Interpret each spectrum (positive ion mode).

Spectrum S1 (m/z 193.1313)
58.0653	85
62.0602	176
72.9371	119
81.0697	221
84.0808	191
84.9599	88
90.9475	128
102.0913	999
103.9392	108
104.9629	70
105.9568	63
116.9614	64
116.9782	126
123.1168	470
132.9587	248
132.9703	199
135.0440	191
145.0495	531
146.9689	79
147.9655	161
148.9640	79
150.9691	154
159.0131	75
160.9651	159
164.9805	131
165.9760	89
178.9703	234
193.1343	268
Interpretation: Reads as inorganic or metal-containing ion. A better scan would help confirm this. Estimated probability 0.78. Elutes at 252 s.

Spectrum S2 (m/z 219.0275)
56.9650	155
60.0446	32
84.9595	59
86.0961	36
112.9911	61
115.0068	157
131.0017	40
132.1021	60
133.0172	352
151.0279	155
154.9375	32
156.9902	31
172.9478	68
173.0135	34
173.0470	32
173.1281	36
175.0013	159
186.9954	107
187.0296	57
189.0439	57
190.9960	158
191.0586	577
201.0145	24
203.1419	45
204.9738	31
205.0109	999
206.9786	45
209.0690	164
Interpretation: Mass differences fit C2H4 to 190.9960. Elutes at 252 s.

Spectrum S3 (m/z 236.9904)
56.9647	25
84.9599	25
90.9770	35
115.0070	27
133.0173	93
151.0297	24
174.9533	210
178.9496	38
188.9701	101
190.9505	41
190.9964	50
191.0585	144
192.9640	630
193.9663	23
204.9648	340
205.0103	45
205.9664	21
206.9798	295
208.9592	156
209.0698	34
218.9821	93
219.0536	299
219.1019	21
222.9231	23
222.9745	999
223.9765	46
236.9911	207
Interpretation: Reads as inorganic or metal-containing ion. Estimated probability 0.80. Elutes at 253 s.

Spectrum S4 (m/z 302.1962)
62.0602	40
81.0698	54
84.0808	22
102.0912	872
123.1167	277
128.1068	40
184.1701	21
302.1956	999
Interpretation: [M+H]+ of C15H27NO5; best candidate, uncertain: CC1(C)CC(OC(=O)CCC(=O)O)CC(C)(C)N1CCO. Estimated probability 0.66. Elutes at 253 s.
Ranked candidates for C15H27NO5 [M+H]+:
  CC1(C)CC(OC(=O)CCC(=O)O)CC(C)(C)N1CCO 0.66
  CC1(C)CC(O)CC(C)(C)N1CCOC(=O)CCC(=O)O 0.05
  CCON1C(C)(C)CC(OC(=O)CCC(=O)O)CC1(C)C 0.04
  CC(O)N1C(C)(C)CC(OC(=O)CCC(=O)O)CC1(C)C 0.03
  none of these 0.22
Peaks:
  62.0602: C2H8NO+
  81.0698: C6H9+
  102.0912: C5H12NO+
  123.1167: C9H15+
  128.1068: C7H14NO+
  302.1956: C15H28NO5+ (precursor)

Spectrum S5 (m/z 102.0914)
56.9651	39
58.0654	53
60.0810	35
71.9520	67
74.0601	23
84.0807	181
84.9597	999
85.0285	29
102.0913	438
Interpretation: Best ion formula, uncertain: C5H12NO+. Much of the strong signal is not assigned to this ion. Elutes at 253 s.

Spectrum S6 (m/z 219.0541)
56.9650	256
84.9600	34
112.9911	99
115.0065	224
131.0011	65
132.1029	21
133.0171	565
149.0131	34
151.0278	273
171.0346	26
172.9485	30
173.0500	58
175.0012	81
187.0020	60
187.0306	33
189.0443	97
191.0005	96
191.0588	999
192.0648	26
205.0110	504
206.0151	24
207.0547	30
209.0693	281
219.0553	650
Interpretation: Reads as calcium adduct ion (CaC7H15O5+). Estimated probability 0.96. Elutes at 253 s.

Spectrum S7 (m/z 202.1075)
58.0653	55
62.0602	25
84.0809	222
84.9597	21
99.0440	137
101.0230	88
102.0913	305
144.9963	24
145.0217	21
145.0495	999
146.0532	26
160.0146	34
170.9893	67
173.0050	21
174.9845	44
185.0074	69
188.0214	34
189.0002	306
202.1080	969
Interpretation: Best ion formula, uncertain: C9H16NO4+. Possibly formed in the source. Estimated probability 0.87. Elutes at 254 s.
Peaks:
  58.0653: C3H8N+
  84.0809: C5H10N+
  99.0440: C5H7O2+
  101.0230: C4H5O3+
  102.0913: C5H12NO+
  145.0495: C6H9O4+
  202.1080: C9H16NO4+ (precursor)

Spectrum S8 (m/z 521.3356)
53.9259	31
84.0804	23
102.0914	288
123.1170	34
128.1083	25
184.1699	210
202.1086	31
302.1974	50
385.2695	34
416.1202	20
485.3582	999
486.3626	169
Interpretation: Mass differences fit HCl to 485.3582. Elutes at 254 s.

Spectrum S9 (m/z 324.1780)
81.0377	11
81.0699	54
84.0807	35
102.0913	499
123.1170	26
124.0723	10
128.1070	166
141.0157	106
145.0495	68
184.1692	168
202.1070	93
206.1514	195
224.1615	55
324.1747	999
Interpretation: Tentative formulas, best first: C15H27NNaO5+, score 0.10. Elutes at 254 s.

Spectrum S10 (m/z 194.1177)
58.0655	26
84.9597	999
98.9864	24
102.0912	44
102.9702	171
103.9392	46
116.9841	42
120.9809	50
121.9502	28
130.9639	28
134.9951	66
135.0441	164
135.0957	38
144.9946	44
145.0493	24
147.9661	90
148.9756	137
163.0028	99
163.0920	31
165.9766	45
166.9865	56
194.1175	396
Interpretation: Best ion formula, uncertain: C11H16NO2+. The call may need more than this one scan. Much of the strong signal is not assigned to this ion. Elutes at 254 s.

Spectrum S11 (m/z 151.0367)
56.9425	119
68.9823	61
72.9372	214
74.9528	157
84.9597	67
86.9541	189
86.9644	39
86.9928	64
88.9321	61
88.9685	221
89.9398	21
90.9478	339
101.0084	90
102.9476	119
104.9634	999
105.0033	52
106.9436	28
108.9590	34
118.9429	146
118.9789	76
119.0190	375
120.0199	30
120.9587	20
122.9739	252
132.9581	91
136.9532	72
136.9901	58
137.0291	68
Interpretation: Reads as inorganic or metal-containing ion. Estimated probability 0.80. Elutes at 255 s.

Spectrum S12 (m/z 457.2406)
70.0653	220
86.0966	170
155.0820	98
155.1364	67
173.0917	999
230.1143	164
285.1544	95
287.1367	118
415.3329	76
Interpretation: No confident match or formula. Elutes at 255 s.

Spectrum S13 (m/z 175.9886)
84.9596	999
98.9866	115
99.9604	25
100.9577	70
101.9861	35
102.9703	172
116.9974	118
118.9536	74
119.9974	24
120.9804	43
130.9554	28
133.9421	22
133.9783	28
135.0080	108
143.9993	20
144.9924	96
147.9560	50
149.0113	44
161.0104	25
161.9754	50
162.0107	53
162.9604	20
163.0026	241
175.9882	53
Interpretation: Reads as inorganic or metal-containing ion. Estimated probability 0.80. Elutes at 257 s.

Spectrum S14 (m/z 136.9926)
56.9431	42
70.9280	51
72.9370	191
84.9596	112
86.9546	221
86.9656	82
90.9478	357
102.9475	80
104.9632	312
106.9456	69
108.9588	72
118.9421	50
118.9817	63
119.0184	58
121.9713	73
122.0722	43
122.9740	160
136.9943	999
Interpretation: Reads as inorganic or metal-containing ion. Estimated probability 0.80. Elutes at 257 s.

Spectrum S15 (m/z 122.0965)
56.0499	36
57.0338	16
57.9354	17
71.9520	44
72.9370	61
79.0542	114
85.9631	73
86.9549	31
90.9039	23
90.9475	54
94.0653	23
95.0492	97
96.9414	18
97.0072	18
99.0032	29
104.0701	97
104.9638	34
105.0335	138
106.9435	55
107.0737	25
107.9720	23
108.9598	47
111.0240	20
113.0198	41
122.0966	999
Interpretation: Best ion formula, uncertain: C8H12N+. The call may need more than this one scan. Elutes at 258 s.

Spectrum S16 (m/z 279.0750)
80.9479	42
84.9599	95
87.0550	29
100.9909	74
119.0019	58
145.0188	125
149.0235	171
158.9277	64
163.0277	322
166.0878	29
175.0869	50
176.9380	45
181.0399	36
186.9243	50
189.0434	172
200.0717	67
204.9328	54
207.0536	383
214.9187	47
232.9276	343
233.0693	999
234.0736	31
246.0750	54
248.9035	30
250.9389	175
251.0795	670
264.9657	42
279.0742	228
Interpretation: Reads as metal adduct ion. Estimated probability 0.60. Elutes at 259 s.

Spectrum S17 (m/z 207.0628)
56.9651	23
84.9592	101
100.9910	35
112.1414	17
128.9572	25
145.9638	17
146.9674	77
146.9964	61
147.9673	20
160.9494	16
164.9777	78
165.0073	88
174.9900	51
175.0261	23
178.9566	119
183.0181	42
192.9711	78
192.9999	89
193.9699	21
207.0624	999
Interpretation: Best ion formula, uncertain: C9H12NaO4+. Another ion of the same compound would help confirm this. Elutes at 259 s.

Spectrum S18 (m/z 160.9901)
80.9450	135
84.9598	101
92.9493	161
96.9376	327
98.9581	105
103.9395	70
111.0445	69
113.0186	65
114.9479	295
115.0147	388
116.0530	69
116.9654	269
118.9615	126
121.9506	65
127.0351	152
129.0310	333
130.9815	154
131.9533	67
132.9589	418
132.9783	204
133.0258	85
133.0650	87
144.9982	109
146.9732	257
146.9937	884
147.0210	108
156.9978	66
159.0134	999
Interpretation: Mass differences fit C2H4 to 132.9589, C2H6O to 114.9479. Elutes at 260 s.

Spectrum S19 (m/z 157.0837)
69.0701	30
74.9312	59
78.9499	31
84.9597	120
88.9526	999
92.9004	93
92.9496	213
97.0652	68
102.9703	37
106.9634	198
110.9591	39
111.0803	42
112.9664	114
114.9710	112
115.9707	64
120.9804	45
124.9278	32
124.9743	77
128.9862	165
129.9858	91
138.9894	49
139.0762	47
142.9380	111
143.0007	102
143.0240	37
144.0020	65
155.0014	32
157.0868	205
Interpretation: Reads as inorganic or metal-containing ion. A better scan would help confirm this. Estimated probability 0.78. Elutes at 260 s.

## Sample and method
Organism or sample type: Mus musculus
Mass spectrometer: Q Exactive HF
Study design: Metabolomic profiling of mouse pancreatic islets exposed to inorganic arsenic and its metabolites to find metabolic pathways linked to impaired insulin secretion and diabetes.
Material: pancreatic islets
Project: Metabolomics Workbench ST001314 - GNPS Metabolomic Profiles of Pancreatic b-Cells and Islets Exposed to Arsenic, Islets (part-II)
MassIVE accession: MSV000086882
